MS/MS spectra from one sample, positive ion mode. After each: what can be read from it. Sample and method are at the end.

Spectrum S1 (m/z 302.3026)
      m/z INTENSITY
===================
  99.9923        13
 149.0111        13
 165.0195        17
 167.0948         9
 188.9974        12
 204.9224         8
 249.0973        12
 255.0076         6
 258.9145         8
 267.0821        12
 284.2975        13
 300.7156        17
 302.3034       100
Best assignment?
Ion formula probably C18H40NO2+. A better scan would help confirm this. RT 380 s.

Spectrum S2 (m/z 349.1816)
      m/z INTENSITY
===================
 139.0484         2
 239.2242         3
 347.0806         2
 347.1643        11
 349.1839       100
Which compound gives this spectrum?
Ion formula probably C16H29O8+. May be an in-source fragment. RT 854 s.

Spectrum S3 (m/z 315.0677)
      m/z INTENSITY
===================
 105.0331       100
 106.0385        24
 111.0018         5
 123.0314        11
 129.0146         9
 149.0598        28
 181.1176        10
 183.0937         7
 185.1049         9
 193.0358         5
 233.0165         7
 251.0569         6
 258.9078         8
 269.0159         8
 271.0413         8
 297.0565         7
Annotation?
Ion formula probably C13H15O9+. This ion alone may not settle the call. RT 71 s.
Annotated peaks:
  297.0565: C13H13O8+
  271.0413: C11H11O8+
  149.0598: C9H9O2+
  105.0331: C7H5O+

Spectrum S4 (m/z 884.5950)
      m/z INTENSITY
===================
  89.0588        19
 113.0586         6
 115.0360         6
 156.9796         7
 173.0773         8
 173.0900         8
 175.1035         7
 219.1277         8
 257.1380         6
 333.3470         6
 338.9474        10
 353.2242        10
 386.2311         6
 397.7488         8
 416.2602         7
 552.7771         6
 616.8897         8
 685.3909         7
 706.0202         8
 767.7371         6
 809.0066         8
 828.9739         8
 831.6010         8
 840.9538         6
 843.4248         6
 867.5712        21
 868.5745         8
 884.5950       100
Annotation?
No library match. Formula: undetermined. Losses from the precursor: NH3 to 867.5712. Fragments with one fitting formula: 89.0588 C4H9O2+. Commonly read as 89.0588 (polyethylene glycol unit), though other structures fit. RT 411 s.

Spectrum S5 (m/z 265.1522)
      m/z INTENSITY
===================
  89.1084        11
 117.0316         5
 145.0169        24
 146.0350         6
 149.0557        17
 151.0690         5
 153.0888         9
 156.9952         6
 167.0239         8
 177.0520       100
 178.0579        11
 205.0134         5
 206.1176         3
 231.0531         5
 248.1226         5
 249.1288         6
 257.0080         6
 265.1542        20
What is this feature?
Ion formula probably C14H21N2O3+. Some main peaks are unassigned, so the spectrum may be mixed. RT 91 s.

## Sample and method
Sample origin: Citrus sinensis
Mass spectrometer: maXis 4G
Material: leaf
Extract: ethanol (100%)
Dataset: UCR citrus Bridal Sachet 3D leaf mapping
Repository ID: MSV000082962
